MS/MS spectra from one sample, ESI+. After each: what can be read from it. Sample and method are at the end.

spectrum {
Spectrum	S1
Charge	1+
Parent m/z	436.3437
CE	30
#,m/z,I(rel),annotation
1,149.0239,1000,C8H5O3+
2,167.0346,205,C8H7O4+
3,71.0859,138,C5H11+
4,113.1328,22,
}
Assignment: Likely formula C26H42O4 ([M+NH4]+, ion C26H46NO4+). (p = 0.93). Retention 6.2 min.
Structure candidates for C26H42O4 [M+NH4]+, most likely first: Dinonyl phthalate, CCCCCCCCCOC(=O)c1ccccc1C(=O)OCCCCCCCCC: 0.11; Octyl decyl phthalate, CCCCCCCCCCOC(=O)c1ccccc1C(=O)OCCCCCCCC: 0.05; 1-O-heptyl 2-O-undecyl benzene-1,2-dicarboxylate, CCCCCCCCCCCOC(=O)c1ccccc1C(=O)OCCCCCCC: 0.04; bis(2-ethylheptyl) benzene-1,2-dicarboxylate, CCCCCC(CC)COC(=O)c1ccccc1C(=O)OCC(CC)CCCCC: 0.03; not listed: 0.77

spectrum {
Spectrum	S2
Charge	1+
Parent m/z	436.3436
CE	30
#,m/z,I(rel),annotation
1,149.0239,1000,C8H5O3+
2,167.0343,231,C8H7O4+
3,71.0857,138,C5H11+
4,196.9031,71,
}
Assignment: Likely formula C26H42O4 ([M+NH4]+, ion C26H46NO4+). (p = 0.93). Retention 6.4 min.
Structure candidates for C26H42O4 [M+NH4]+, most likely first: Dinonyl phthalate, CCCCCCCCCOC(=O)c1ccccc1C(=O)OCCCCCCCCC: 0.11; Octyl decyl phthalate, CCCCCCCCCCOC(=O)c1ccccc1C(=O)OCCCCCCCC: 0.05; 1-O-heptyl 2-O-undecyl benzene-1,2-dicarboxylate, CCCCCCCCCCCOC(=O)c1ccccc1C(=O)OCCCCCCC: 0.04; bis(2-ethylheptyl) benzene-1,2-dicarboxylate, CCCCCC(CC)COC(=O)c1ccccc1C(=O)OCC(CC)CCCCC: 0.03; not listed: 0.77

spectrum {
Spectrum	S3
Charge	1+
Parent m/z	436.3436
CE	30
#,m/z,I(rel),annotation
1,149.0239,1000,C8H5O3+
2,167.0344,188,C8H7O4+
3,71.0858,154,C5H11+
}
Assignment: Likely formula C26H42O4 ([M+NH4]+, ion C26H46NO4+). Class: Benzene and substituted derivatives. (p = 0.93). Retention 6.3 min.
Structure candidates for C26H42O4 [M+NH4]+, most likely first: Dinonyl phthalate, CCCCCCCCCOC(=O)c1ccccc1C(=O)OCCCCCCCCC: 0.11; Octyl decyl phthalate, CCCCCCCCCCOC(=O)c1ccccc1C(=O)OCCCCCCCC: 0.05; 1-O-heptyl 2-O-undecyl benzene-1,2-dicarboxylate, CCCCCCCCCCCOC(=O)c1ccccc1C(=O)OCCCCCCC: 0.04; bis(2-ethylheptyl) benzene-1,2-dicarboxylate, CCCCCC(CC)COC(=O)c1ccccc1C(=O)OCC(CC)CCCCC: 0.03; not listed: 0.77

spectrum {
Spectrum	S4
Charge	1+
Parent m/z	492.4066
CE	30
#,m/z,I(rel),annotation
1,102.1281,1000,
2,85.1014,107,C6H13+
}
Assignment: Tentative composition C30H54NO4+. (p = 0.81). Retention 6.2 min.

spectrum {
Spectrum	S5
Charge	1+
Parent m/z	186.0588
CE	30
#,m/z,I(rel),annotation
1,186.0588,1000,precursor
2,106.0655,65,C7H8N+
3,168.0482,19,C8H10NOS+
4,93.0577,11,C6H7N+•
}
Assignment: Tentative composition C8H12NO2S+. This spectrum alone may not be enough to confirm it. (p = 0.70). Retention 6.3 min.

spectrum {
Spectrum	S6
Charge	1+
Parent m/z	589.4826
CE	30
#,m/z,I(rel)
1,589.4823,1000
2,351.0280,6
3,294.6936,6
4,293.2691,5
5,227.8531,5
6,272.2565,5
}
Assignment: Composition C35H66NaO5+; not identified further. This ion alone may not settle the call. Retention 6.3 min.

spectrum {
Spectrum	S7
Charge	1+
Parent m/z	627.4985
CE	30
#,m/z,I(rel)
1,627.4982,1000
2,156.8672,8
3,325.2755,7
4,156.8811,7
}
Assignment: Composition C38H68NaO5+; not identified further. This ion alone may not settle the call. Retention 6.2 min.

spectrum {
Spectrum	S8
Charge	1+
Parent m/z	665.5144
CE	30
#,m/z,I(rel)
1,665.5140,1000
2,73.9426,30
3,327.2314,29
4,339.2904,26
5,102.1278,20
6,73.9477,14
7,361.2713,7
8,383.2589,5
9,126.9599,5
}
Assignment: Tentative composition C41H70NaO5+. Retention 6.4 min.

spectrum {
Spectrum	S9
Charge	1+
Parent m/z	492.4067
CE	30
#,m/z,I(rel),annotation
1,102.1281,1000,
2,85.1016,86,C6H13+
}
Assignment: Tentative composition C30H54NO4+. (p = 0.81). Retention 6.3 min.

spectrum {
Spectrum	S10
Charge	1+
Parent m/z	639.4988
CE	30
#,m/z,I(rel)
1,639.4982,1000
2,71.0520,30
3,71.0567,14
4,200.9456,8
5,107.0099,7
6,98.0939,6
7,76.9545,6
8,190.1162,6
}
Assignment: Composition C39H68NaO5+; not identified further. This ion alone may not settle the call. Retention 6.3 min.

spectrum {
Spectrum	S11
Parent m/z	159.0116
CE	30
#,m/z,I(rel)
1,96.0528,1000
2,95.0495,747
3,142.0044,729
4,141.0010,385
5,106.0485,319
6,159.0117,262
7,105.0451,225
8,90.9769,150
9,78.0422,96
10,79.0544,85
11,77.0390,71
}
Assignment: Composition C6H7O3S+; not identified further. Much of the strong signal is not assigned to this ion. The spectrum may be mixed. Retention 6.3 min.

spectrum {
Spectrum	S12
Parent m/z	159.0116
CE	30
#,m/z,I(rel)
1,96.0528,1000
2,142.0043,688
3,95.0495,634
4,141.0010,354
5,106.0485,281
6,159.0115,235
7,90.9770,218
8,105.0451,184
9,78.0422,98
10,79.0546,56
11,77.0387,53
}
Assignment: Composition C6H7O3S+; not identified further. Much of the strong signal is not assigned to this ion. The spectrum may be mixed. Retention 6.3 min.

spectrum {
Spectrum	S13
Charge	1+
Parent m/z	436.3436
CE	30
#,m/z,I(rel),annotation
1,149.0239,1000,C8H5O3+
2,167.0345,220,C8H7O4+
3,71.0859,160,C5H11+
4,279.1620,22,
}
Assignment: Likely formula C26H42O4 ([M+NH4]+, ion C26H46NO4+). Class: Benzene and substituted derivatives. (p = 0.93). Retention 6.3 min.
Structure candidates for C26H42O4 [M+NH4]+, most likely first: Dinonyl phthalate, CCCCCCCCCOC(=O)c1ccccc1C(=O)OCCCCCCCCC: 0.11; Octyl decyl phthalate, CCCCCCCCCCOC(=O)c1ccccc1C(=O)OCCCCCCCC: 0.05; 1-O-heptyl 2-O-undecyl benzene-1,2-dicarboxylate, CCCCCCCCCCCOC(=O)c1ccccc1C(=O)OCCCCCCC: 0.04; bis(2-ethylheptyl) benzene-1,2-dicarboxylate, CCCCCC(CC)COC(=O)c1ccccc1C(=O)OCC(CC)CCCCC: 0.03; not listed: 0.77

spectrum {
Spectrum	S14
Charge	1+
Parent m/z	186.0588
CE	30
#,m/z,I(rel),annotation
1,186.0588,1000,precursor
2,106.0655,58,C7H8N+
3,168.0482,20,C8H10NOS+
4,93.0576,13,C6H7N+•
}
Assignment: Tentative composition C8H12NO2S+. This spectrum alone may not be enough to confirm it. (p = 0.69). Retention 6.4 min.

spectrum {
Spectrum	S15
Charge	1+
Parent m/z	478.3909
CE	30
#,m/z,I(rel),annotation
1,88.1124,1000,C5H14N+
2,71.0858,36,
}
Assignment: Tentative composition C29H52NO4+. (p = 0.81). Retention 6.3 min.

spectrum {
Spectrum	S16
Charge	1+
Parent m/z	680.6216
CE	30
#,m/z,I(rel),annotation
1,88.1124,1000,C5H14N+
2,71.0858,130,C5H11+
}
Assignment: Tentative composition C42H82NO5+. (p = 0.64). Retention 6.4 min.

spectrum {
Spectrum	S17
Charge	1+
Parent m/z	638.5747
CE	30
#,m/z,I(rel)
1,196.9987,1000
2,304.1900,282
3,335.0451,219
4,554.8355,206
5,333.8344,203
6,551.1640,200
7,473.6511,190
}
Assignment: Composition C39H76NO5+; not identified further. A better scan would help confirm this. Much of the strong signal is not assigned to this ion. Retention 6.4 min.

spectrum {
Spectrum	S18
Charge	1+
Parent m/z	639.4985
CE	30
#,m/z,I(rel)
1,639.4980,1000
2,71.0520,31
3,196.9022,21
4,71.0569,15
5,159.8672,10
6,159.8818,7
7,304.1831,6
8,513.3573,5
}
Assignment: Composition C39H68NaO5+; not identified further. This ion alone may not settle the call. Retention 6.2 min.

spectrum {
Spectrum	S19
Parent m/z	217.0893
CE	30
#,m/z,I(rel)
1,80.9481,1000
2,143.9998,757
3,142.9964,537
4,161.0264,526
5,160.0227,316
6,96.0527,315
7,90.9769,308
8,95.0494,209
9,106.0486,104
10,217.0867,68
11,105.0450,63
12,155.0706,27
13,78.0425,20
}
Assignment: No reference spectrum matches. Formula: undetermined. Losses from the precursor: C4H8 to 161.0264. Low-mass fragments fit 95.0494 C6H7O+. Retention 6.3 min.

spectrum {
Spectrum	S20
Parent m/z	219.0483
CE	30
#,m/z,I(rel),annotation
1,219.0483,1000,precursor
2,141.0010,878,C6H5O2S+
3,95.0495,699,C6H7O+
4,82.9451,438,
5,105.0452,189,
6,90.9770,96,
7,77.0389,66,C6H5+ phenyl
8,89.0597,25,
}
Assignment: [M+H]+ of C12H10O2S, probably Diphenylsulfone, O=S(=O)(c1ccccc1)c1ccccc1. (p = 0.87). Retention 6.3 min.
Structure candidates for C12H10O2S [M+H]+, most likely first: Diphenylsulfone, O=S(=O)(c1ccccc1)c1ccccc1: 0.87; not listed: 0.13

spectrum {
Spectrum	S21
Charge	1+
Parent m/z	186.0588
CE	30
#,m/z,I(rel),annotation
1,186.0588,1000,precursor
2,106.0655,60,C7H8N+
3,168.0480,19,C8H10NOS+
4,93.0575,10,C6H7N+•
}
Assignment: Tentative composition C8H12NO2S+. This spectrum alone may not be enough to confirm it. (p = 0.73). Retention 6.2 min.

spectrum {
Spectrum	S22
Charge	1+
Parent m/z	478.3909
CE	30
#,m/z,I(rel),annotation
1,88.1124,1000,C5H14N+
2,71.0859,33,
}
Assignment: Tentative composition C29H52NO4+. (p = 0.81). Retention 6.4 min.

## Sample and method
Organism or sample type: Homo sapiens
Instrument: Thermo Q Exactive Plus Orbitrap
Study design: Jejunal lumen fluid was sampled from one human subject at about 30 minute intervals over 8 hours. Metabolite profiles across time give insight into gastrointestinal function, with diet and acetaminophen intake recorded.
Run details: time: time point 8; material: jejunum lumen supernatant; method: CSH, positive mode; factor: Time point 8
Data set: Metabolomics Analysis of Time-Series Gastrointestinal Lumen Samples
